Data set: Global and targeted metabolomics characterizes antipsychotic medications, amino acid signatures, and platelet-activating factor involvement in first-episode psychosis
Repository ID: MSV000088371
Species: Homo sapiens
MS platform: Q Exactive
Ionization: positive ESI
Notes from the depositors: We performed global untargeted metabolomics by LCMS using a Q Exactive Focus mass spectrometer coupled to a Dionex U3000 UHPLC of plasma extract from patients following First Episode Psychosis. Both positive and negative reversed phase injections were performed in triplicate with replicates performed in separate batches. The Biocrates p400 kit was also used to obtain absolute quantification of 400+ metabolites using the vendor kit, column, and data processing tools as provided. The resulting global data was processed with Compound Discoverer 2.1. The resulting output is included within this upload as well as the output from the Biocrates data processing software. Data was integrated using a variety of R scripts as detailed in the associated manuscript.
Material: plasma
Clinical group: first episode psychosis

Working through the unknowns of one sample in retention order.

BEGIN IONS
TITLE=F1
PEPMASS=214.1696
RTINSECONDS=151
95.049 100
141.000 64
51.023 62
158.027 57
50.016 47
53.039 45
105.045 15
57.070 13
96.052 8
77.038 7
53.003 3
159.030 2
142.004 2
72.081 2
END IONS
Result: No annotation.

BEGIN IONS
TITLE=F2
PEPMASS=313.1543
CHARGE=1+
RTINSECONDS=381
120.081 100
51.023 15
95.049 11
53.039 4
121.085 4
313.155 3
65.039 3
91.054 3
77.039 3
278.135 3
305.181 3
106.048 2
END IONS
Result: [M+H]+ of C18H20N2O3; probably Phe-Phe, NC(Cc1ccccc1)C(=O)NC(Cc1ccccc1)C(=O)O or a near isomer.
Annotated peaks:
- 51.023: C4H3+
- 95.049: C6H7O+
- 120.081: C8H10N+
- 313.155: C18H21N2O3+ precursor
Ranked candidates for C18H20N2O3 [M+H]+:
- Phe-Phe, NC(Cc1ccccc1)C(=O)NC(Cc1ccccc1)C(=O)O 0.86
- not listed 0.14

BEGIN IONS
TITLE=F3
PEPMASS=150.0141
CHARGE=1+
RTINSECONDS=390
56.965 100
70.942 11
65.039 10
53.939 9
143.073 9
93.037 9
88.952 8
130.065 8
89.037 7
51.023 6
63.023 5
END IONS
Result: No confident match or formula.

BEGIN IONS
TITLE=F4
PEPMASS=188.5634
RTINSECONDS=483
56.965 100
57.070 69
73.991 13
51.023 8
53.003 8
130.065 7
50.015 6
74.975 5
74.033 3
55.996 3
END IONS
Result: No confident match or formula.

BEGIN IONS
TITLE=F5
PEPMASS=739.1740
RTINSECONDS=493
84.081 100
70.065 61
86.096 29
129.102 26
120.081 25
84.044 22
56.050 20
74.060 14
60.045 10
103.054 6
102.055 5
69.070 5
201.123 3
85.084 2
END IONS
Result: By mass alone: 129.102 C6H13N2O+, 120.081 C8H10N+, 103.054 C8H7+, 102.055 C4H8NO2+, 86.096 C5H12N+, 84.081 C5H10N+, 84.044 C4H6NO+, 74.060 C3H8NO+, 70.065 C4H8N+, 69.070 C5H9+, 60.045 C2H6NO+, 56.050 C3H6N+. Ranked ion formulas (unconfirmed): C21H35N6O23+, score 0.23.

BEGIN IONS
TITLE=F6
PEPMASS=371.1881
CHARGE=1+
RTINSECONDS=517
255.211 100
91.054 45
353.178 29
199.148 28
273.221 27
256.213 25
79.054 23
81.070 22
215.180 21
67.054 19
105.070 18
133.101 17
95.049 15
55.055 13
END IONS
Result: Ion formula C19H31O5S+; adduct and structure open.
Annotated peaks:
- 55.055: C4H7+
- 67.054: C5H7+
- 79.054: C6H7+
- 81.070: C6H9+
- 91.054: C7H7+
- 95.049: C6H7O+
- 105.070: C8H9+
- 133.101: C10H13+
- 199.148: C15H19+
- 215.180: C16H23+
- 273.221: C19H29O+
- 353.178: C19H29O4S+

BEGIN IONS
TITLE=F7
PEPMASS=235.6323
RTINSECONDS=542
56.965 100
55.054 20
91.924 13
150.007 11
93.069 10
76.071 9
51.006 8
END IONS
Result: Unknown.

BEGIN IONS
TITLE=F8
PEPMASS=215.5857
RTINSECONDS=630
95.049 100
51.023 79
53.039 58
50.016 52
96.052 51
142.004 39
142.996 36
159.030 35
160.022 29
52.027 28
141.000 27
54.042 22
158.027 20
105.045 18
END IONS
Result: Unknown.
